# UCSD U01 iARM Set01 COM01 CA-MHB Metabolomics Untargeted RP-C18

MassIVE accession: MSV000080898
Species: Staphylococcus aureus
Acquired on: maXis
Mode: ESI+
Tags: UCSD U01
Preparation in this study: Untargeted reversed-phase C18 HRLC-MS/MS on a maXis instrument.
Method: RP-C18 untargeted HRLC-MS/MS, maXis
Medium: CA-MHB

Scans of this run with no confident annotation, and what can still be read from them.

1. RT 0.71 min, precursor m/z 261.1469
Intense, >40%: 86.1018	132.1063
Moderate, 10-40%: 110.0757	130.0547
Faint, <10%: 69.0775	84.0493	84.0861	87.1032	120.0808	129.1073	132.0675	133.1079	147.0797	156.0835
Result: Tentative composition C11H21N2O5+. A better scan would help confirm this. Much of the strong signal is not assigned to this ion.

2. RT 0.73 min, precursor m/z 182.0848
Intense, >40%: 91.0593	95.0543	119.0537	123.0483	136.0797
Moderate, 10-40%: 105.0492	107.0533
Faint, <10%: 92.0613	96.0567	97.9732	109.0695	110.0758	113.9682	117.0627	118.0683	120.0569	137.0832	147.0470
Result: Neutral losses: CH2O2 to 136.0797, C2H5NO2 to 107.0533. No confident formula. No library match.

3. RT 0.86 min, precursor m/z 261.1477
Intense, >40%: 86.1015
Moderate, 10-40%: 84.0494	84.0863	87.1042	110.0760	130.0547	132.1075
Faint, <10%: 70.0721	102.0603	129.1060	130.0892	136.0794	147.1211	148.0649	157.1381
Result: Tentative composition C11H21N2O5+. A better scan would help confirm this. Much of the strong signal is not assigned to this ion.

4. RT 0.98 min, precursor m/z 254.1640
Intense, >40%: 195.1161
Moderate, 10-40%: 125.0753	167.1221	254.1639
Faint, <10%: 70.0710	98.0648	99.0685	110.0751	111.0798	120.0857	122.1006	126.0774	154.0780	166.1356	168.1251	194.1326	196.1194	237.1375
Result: The ion is C11H20N5O2+. A better scan would help confirm this. Much of the strong signal is not assigned to this ion.

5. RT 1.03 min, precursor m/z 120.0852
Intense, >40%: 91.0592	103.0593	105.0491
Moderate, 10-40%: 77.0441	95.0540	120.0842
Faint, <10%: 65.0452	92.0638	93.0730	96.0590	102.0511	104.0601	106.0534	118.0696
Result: Tentative composition C5H14NS+. The call may need more than this one scan. Much of the strong signal is not assigned to this ion.

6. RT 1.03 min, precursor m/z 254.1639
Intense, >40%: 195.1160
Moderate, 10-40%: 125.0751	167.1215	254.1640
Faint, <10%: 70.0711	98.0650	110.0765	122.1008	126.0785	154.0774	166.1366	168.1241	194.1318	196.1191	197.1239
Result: Tentative composition C11H20N5O2+. A better scan would help confirm this. Much of the strong signal is not assigned to this ion.

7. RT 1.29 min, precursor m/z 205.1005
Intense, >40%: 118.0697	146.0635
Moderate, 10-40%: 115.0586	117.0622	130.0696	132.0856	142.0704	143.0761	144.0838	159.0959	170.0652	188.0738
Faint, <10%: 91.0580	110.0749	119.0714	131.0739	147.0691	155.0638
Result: C11H13N2O2+; most likely C11H12N2O2 as [M+H]+. No structure assigned. Much of the strong signal is not assigned to this ion.

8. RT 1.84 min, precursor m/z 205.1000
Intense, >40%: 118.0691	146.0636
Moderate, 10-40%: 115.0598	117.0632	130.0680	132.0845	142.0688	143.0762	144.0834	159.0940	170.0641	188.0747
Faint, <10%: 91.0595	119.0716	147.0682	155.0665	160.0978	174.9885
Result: C11H13N2O2+; most likely C11H12N2O2 as [M+H]+. No structure assigned. Much of the strong signal is not assigned to this ion.
